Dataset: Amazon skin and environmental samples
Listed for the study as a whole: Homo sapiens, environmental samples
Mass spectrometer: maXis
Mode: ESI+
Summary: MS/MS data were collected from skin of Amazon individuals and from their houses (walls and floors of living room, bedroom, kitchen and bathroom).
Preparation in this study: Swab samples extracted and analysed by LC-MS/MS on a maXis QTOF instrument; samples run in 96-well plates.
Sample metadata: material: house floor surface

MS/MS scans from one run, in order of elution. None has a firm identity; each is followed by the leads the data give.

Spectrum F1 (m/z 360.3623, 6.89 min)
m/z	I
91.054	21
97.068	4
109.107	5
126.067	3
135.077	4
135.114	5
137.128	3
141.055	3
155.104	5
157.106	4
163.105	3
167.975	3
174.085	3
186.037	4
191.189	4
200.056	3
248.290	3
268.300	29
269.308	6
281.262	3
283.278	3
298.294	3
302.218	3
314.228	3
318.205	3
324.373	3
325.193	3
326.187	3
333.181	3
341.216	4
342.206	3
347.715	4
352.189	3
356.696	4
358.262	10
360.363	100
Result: Tentatively Cetalkonium, CCCCCCCCCCCCCCCC[N+](C)(C)Cc1ccccc1 or a related isomer (C25H46N, [M]+).

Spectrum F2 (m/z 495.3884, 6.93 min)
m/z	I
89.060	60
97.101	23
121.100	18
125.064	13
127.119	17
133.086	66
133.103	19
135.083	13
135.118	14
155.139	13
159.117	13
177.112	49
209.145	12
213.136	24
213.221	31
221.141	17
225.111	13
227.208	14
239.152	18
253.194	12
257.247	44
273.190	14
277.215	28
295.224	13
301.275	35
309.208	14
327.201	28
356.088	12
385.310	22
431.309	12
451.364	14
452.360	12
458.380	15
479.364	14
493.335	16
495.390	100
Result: Ion formula probably C26H55O8+. This scan alone may not settle the call.

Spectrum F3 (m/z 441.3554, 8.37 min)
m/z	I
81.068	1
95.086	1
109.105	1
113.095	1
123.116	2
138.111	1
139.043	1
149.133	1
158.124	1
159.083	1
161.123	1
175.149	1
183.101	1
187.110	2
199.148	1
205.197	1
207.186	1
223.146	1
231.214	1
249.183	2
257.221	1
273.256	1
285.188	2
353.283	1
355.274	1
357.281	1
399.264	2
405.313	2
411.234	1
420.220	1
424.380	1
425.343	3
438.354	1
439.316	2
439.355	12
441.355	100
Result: Ion formula probably C24H50NaO5+. Another ion of the same compound would help confirm this.

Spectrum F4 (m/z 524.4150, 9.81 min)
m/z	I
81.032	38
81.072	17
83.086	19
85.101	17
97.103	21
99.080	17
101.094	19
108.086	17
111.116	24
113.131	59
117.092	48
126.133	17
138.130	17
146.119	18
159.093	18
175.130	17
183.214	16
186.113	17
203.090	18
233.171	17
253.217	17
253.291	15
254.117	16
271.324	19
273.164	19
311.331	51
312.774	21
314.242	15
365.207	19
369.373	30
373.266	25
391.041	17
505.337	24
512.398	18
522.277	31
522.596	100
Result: Low-mass fragments fit 117.092 C6H13O2+, 111.116 C8H15+, 85.101 C6H13+, 83.086 C6H11+. Formula: undetermined. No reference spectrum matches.
